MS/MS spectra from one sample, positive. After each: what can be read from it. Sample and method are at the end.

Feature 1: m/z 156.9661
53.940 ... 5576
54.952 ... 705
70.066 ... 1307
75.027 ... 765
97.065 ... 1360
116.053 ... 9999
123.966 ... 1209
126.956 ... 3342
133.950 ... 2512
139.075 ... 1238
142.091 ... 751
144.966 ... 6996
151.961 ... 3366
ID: Neutral losses: CH2O to 126.956. Retention 969 s.

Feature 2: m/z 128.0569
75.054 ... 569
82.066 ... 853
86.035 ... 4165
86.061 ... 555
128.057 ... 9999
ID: Best ion formula, uncertain: C3H6N5O+. Retention 987 s.
Candidates for C3H5N5O [M+H]+, with the chance of each: Ammeline, Nc1nc(N)nc(O)n1 0.48; other 0.52

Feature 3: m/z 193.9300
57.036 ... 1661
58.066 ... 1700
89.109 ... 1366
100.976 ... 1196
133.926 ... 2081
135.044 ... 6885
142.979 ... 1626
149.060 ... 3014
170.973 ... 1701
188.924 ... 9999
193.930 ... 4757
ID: Likely inorganic or metal-containing ion. This scan alone may not settle the call. Retention 991 s.

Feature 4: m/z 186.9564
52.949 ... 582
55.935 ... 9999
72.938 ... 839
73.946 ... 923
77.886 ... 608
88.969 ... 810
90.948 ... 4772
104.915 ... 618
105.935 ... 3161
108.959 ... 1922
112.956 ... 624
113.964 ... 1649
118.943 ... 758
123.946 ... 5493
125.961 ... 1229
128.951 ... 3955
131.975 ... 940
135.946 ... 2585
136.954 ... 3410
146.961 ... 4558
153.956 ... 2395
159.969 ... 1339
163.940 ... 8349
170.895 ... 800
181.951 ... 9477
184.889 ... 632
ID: Likely inorganic or metal-containing ion. Retention 998 s.

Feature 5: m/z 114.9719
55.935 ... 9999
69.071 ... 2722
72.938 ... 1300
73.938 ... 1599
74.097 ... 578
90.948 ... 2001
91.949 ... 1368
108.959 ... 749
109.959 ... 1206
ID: Likely inorganic or metal-containing ion. Retention 1004 s.

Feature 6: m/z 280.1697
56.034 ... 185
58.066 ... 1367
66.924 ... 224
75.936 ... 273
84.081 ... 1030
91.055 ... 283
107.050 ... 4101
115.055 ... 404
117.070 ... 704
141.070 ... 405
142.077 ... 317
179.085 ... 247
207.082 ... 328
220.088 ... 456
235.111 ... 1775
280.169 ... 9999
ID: Likely Doxepin, CN(C)CCC=C1c2ccccc2COc2ccccc21 (C19H21NO, [M+H]+). Likely class: Benzoxepines. Retention 1050 s.
Candidates for C19H21NO [M+H]+, with the chance of each: Doxepin, CN(C)CCC=C1c2ccccc2COc2ccccc21 0.89; other 0.11
Peak assignments: 280.169 = C19H22NO+ precursor; 207.082 = C15H11O+ (loss of C4H11N); 141.070 = C11H9+ (loss of C8H13NO); 117.070 = C9H9+ (loss of C10H13NO); 115.055 = C9H7+ (loss of C10H15NO); 107.050 = C7H7O+ (loss of C12H15N); 91.055 = C7H7+ benzyl/tropylium; 84.081 = C5H10N+ (loss of C14H12O); 58.066 = C3H8N+ dimethyliminium

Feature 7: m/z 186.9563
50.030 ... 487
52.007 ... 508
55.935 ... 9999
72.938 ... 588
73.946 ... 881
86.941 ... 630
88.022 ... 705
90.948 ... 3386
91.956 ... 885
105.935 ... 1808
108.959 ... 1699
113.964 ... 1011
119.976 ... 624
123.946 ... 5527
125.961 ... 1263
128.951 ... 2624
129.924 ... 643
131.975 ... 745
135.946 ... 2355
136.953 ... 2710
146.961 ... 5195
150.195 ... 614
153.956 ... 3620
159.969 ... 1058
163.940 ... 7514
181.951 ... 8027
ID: Likely inorganic or metal-containing ion. Retention 1065 s.

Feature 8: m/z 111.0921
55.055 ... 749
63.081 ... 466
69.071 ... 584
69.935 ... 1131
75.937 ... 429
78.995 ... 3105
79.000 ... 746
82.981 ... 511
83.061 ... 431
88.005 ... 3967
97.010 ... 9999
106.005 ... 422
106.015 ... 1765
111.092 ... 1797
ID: Best ion formula, uncertain: C6H11N2+. Possibly formed in the source. Much of the strong signal is not assigned to this ion. Retention 1072 s.

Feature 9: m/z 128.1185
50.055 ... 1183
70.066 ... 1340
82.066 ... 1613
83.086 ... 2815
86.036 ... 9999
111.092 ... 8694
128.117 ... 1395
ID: The ion is C6H14N3+. Retention 1094 s.

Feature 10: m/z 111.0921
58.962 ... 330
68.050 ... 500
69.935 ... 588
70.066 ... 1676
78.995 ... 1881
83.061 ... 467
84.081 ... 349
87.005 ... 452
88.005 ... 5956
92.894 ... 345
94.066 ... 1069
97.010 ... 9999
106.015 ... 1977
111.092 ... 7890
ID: Neutral losses: NH3 to 94.066. Fragments with one fitting formula: 94.066 C6H8N+, 70.066 C4H8N+. Commonly read as 70.066 (proline immonium), though other structures fit. Retention 1115 s.

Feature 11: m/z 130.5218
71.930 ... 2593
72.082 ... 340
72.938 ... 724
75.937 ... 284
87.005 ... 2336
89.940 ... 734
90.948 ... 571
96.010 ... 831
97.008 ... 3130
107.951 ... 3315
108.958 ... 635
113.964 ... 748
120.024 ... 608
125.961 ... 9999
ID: Likely inorganic or metal-containing ion. Retention 1126 s.

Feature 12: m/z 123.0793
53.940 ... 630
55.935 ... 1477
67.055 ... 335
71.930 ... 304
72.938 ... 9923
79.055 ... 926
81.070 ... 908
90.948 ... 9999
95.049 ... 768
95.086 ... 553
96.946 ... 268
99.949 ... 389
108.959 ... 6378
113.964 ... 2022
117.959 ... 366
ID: Best ion formula, uncertain: C8H11O+. Much of the strong signal is not assigned to this ion. Retention 1127 s.

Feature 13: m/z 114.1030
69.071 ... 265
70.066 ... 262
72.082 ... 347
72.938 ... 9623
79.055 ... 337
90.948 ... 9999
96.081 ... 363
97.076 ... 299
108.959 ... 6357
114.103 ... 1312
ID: Best ion formula, uncertain: C5H12N3+. Much of the strong signal is not assigned to this ion. Retention 1140 s.

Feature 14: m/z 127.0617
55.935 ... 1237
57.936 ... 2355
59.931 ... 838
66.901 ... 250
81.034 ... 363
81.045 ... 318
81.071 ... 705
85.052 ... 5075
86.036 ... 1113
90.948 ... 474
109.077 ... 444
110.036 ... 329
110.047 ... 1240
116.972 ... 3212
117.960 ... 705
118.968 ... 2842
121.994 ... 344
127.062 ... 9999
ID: Best ion formula, uncertain: C4H7N4O+. Retention 1185 s.

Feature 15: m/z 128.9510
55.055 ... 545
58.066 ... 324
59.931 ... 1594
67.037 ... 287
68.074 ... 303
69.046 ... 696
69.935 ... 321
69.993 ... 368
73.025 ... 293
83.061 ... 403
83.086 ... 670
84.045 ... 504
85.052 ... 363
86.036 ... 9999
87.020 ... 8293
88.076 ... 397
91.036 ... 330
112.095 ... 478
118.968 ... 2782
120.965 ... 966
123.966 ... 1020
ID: Not annotated. Retention 1187 s.

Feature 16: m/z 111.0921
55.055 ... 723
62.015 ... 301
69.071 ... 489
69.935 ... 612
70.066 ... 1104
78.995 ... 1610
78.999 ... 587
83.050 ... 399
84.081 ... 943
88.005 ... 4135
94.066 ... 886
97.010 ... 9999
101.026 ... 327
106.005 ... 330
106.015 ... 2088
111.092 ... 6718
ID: Best ion formula, uncertain: C6H11N2+. Much of the strong signal is not assigned to this ion. Retention 1191 s.

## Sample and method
MS platform: Q Exactive
Run details: run type: pooled QC; method: iterative inclusion list acquisition
Dataset: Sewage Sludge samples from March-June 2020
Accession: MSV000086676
